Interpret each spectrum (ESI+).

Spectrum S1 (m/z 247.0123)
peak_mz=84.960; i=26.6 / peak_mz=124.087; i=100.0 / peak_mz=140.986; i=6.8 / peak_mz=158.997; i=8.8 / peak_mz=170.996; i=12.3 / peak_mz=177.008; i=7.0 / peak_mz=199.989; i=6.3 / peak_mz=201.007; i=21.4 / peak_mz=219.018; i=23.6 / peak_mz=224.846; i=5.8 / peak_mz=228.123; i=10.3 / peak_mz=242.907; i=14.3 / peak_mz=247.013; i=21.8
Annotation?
Likely metal adduct ion. This scan alone may not settle the call. (p = 0.85). RT 54 s.

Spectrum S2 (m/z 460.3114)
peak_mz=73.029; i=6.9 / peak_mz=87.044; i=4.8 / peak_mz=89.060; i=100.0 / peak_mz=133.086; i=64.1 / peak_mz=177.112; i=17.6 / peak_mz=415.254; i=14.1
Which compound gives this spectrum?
Neutral losses: C2H7N to 415.254. Peaks explained: 177.112 C8H17O4+, 89.060 C4H9O2+. Tentatively PEG-10EO, CCOCCOCCOCCOCCOCCOCCOCCOCCOCCO (C20H42O10, [M+NH4]+). Likely class: Organooxygen compounds. (p = 0.54). RT 64 s.
Structure candidates for C20H42O10 [M+NH4]+, most likely first: PEG-10EO, CCOCCOCCOCCOCCOCCOCCOCCOCCOCCO: 54%; none of these: 46%

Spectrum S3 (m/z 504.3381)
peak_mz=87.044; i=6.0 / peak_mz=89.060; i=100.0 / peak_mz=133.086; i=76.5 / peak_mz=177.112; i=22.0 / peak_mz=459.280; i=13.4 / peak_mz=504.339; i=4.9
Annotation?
Neutral losses: C2H7N to 459.280. Fragment formulas: 459.280 C20H43O11+, 177.112 C8H17O4+, 89.060 C4H9O2+. Tentatively CCOCCOCCOCCOCCOCCOCCOCCOCCOCCOCCO (C22H46O11, [M+NH4]+). Likely class: Organooxygen compounds. (p = 0.64). RT 65 s.
Structure candidates for C22H46O11 [M+NH4]+, most likely first: CCOCCOCCOCCOCCOCCOCCOCCOCCOCCOCCO: 64%; OCCOCCOCCOCCOCCCCOCCOCCOCCOCCOCCO: 3%; none of these: 33%

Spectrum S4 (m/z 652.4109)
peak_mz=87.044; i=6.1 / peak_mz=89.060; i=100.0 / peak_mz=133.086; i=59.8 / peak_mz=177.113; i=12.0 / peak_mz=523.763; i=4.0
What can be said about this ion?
Fragment formulas: 177.113 C8H17O4+, 89.060 C4H9O2+. Likely HO-PEG14-OH, OCCOCCOCCOCCOCCOCCOCCOCCOCCOCCOCCOCCOCCOCCO or a close isomer (C28H58O15, [M+NH4]+). Likely class: Organooxygen compounds. (p = 0.81). RT 65 s.
Structure candidates for C28H58O15 [M+NH4]+, most likely first: HO-PEG14-OH, OCCOCCOCCOCCOCCOCCOCCOCCOCCOCCOCCOCCOCCOCCO: 42%; none of these: 58%

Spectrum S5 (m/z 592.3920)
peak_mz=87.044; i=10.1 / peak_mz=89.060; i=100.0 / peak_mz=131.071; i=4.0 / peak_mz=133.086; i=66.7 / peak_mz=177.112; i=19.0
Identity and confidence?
Peaks explained: 177.112 C8H17O4+, 89.060 C4H9O2+. Ion C26H58NO13+, likely [M+NH4]+ of C26H54O13; structure open. Likely class: Organooxygen compounds. (p = 0.77). RT 68 s.
Structure candidates for C26H54O13 [M+NH4]+, most likely first: CCOCCOCCOCCOCCOCCOCCOCCOCCOCCOCCOCCOCCO: 43%; OCCOCCOCCOCCOCCOCCCCOCCOCCOCCOCCOCCOCCO: 5%; none of these: 52%

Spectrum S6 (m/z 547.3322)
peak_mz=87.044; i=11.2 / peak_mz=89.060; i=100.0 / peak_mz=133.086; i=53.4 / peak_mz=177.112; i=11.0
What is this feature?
Fragments: 177.112 C8H17O4+, 89.060 C4H9O2+, 87.044 C4H7O2+. Likely dodecaethylene glycol, OCCOCCOCCOCCOCCOCCOCCOCCOCCOCCOCCOCCO or a close isomer (C24H50O13, [M+H]+). Likely class: Organooxygen compounds. (p = 0.82). RT 68 s.
Structure candidates for C24H50O13 [M+H]+, most likely first: dodecaethylene glycol, OCCOCCOCCOCCOCCOCCOCCOCCOCCOCCOCCOCCO: 42%; none of these: 58%

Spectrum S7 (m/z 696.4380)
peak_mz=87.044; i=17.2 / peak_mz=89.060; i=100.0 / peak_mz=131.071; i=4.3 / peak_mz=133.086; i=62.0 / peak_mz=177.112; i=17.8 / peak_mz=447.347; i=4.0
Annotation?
Fragment formulas: 177.112 C8H17O4+, 89.060 C4H9O2+. Likely HO-PEG15-OH, OCCOCCOCCOCCOCCOCCOCCOCCOCCOCCOCCOCCOCCOCCOCCO (C30H62O16, [M+NH4]+). Likely class: Organooxygen compounds. (p = 0.89). RT 73 s.
Structure candidates for C30H62O16 [M+NH4]+, most likely first: HO-PEG15-OH, OCCOCCOCCOCCOCCOCCOCCOCCOCCOCCOCCOCCOCCOCCOCCO: 89%; none of these: 11%

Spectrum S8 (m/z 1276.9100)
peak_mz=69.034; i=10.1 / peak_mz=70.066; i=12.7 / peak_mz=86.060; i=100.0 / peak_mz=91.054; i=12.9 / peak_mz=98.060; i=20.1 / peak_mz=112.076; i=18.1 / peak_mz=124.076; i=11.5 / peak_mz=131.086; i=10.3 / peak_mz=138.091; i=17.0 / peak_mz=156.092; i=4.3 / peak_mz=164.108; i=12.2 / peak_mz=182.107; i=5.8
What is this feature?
Small ions: 164.108 C10H14NO+, 124.076 C7H10NO+, 91.054 C7H7+, 86.060 C4H8NO+, 70.066 C4H8N+. No formula scored well. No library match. RT 99 s.

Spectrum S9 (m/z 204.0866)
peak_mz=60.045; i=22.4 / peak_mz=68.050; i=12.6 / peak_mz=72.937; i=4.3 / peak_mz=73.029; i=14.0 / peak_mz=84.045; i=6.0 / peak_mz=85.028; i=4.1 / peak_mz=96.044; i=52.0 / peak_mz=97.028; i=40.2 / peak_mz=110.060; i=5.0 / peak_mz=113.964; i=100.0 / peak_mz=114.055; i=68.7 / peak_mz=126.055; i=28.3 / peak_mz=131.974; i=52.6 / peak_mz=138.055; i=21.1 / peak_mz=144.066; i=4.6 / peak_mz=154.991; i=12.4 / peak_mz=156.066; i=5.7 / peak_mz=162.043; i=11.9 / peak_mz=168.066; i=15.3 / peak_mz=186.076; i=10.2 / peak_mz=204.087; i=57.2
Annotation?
Neutral losses: H2O to 186.076, 2 H2O to 168.066. Assigned ions: 138.055 C7H8NO2+, 126.055 C6H8NO2+, 114.055 C5H8NO2+, 97.028 C5H5O2+, 96.044 C5H6NO+, 60.045 C2H6NO+. Ion formula probably C8H14NO5+. (p = 0.80). RT 121 s.

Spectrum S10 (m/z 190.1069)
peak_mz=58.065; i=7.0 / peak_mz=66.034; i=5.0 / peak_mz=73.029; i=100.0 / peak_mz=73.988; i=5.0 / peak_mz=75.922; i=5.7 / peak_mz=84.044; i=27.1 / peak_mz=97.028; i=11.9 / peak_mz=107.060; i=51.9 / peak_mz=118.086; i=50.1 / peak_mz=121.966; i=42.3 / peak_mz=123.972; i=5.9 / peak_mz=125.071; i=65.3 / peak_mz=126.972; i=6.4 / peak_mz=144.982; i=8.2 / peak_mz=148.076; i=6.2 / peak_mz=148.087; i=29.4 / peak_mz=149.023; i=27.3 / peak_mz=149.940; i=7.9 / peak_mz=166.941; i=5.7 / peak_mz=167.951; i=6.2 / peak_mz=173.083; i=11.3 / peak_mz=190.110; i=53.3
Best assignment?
Small ions: 118.086 C5H12NO2+, 107.060 C6H7N2+, 84.044 C4H6NO+, 73.029 C3H5O2+, 58.065 C3H8N+. No formula scored well. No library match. RT 121 s.

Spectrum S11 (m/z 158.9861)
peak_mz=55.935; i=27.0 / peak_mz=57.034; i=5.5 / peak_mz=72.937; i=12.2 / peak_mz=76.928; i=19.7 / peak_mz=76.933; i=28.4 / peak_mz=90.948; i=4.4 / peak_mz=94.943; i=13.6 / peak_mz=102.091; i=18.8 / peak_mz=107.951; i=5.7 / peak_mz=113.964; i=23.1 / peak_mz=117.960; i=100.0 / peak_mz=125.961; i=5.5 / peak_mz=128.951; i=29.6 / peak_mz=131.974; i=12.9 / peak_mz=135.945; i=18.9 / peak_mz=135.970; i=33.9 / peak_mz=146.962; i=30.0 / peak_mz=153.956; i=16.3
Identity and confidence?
Likely inorganic or metal-containing ion. (p = 0.80). RT 125 s.

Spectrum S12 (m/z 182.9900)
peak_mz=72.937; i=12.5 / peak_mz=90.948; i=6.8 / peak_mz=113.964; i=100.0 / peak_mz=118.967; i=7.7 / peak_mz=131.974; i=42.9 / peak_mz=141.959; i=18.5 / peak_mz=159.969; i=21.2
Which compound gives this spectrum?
Likely inorganic or metal-containing ion. (p = 0.80). RT 126 s.

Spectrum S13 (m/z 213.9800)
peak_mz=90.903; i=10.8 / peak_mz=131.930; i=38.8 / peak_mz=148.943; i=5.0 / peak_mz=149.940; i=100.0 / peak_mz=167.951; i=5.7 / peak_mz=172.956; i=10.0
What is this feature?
Likely inorganic or metal-containing ion. (p = 0.80). RT 128 s.

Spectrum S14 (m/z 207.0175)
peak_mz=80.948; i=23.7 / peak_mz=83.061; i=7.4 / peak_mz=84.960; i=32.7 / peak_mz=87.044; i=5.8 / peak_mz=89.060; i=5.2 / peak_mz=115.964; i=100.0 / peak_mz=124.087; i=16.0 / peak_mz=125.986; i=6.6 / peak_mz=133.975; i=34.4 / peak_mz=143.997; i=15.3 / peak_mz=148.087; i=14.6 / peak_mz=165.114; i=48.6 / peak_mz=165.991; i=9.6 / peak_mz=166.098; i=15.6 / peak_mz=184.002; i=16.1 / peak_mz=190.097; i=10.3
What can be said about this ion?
Small ions: 87.044 C4H7O2+, 83.061 C4H7N2+. No formula scored well. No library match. RT 129 s.

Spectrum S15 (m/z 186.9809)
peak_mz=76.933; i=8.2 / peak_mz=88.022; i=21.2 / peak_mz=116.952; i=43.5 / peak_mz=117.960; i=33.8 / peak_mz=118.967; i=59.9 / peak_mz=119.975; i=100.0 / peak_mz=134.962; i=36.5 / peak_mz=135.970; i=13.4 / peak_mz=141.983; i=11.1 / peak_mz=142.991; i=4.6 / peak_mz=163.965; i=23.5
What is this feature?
Likely inorganic or metal-containing ion. (p = 0.80). RT 135 s.

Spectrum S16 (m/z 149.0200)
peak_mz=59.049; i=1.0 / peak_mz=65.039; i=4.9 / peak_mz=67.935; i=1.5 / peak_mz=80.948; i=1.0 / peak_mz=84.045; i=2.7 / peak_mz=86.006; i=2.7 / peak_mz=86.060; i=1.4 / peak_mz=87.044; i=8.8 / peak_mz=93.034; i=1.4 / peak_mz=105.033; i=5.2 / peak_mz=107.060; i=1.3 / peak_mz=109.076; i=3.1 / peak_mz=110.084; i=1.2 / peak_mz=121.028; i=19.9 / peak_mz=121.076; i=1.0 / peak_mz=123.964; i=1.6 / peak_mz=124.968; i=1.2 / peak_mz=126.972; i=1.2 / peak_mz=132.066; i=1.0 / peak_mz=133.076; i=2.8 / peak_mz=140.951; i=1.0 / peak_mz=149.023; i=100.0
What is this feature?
Small ions: 65.039 C5H5+. No formula scored well. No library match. RT 140 s.

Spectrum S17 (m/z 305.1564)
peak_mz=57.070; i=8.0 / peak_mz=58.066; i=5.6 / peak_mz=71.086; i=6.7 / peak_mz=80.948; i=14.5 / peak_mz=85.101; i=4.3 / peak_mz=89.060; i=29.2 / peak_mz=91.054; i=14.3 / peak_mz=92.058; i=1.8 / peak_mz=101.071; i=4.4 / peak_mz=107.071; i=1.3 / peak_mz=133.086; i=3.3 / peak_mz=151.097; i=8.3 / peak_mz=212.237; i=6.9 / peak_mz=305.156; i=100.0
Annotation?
Likely Hexaethylene glycol, OCCOCCOCCOCCOCCOCCO (C12H26O7, [M+Na]+). Likely class: Organooxygen compounds. Another ion of the same compound would help confirm this. (p = 0.83). RT 141 s.

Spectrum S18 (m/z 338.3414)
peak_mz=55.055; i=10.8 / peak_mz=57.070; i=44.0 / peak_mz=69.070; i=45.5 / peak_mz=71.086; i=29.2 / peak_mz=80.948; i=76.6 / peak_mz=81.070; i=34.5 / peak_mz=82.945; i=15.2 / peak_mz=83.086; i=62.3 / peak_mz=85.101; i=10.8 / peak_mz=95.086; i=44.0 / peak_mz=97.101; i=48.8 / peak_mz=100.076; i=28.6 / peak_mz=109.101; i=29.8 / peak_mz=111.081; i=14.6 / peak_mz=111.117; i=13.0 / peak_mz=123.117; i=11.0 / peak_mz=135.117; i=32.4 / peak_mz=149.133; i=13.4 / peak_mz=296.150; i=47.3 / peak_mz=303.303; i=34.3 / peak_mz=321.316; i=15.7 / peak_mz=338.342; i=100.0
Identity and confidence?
Neutral losses: NH3 to 321.316, H2O + NH3 to 303.303. Main product ions: 97.101 C7H13+, 83.086 C6H11+, 69.070 C5H9+, 57.070 C4H9+. The ion is C22H44NO+. (p = 0.98). RT 155 s.

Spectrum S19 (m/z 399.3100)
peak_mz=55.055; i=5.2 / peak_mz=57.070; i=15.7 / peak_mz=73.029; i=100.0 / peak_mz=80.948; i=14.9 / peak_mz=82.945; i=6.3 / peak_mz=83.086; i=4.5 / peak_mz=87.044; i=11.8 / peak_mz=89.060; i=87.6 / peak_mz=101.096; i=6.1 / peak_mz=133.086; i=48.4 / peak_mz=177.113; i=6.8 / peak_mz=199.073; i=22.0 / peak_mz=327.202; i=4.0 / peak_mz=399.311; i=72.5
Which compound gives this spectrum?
Ion C21H44NaO5+, likely [M+Na]+ of C21H44O5; structure open. Another ion of the same compound would help confirm this. (p = 0.74). RT 155 s.

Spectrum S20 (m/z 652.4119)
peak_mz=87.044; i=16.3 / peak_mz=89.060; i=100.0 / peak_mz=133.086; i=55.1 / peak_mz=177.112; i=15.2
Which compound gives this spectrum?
Fragments: 177.112 C8H17O4+, 89.060 C4H9O2+, 87.044 C4H7O2+. Likely HO-PEG14-OH, OCCOCCOCCOCCOCCOCCOCCOCCOCCOCCOCCOCCOCCOCCO or a close isomer (C28H58O15, [M+NH4]+). Likely class: Organooxygen compounds. (p = 0.81). RT 157 s.
Structure candidates for C28H58O15 [M+NH4]+, most likely first: HO-PEG14-OH, OCCOCCOCCOCCOCCOCCOCCOCCOCCOCCOCCOCCOCCOCCO: 43%; none of these: 57%

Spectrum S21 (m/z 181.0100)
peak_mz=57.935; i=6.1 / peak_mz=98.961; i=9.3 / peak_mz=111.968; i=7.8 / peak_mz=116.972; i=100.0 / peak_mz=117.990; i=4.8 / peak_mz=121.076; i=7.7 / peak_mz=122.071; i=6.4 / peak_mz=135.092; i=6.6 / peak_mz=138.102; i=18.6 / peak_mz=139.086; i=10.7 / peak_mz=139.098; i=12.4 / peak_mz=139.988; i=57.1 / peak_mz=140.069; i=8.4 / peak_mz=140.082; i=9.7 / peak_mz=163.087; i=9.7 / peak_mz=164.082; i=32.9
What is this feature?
No formula scored well. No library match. RT 163 s.

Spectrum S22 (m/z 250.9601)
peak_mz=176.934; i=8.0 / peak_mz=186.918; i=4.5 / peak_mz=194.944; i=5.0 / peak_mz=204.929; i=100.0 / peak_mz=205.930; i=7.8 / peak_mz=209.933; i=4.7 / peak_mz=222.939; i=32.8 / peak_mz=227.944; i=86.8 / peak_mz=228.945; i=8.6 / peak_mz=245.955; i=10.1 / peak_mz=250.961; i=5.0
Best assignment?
Likely inorganic or metal-containing ion. (p = 0.80). RT 175 s.

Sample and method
Mass spectrometer: Q Exactive
Method: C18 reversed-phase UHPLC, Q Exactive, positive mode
Run type: blank
Study: EMP 500 Metabolomics
MassIVE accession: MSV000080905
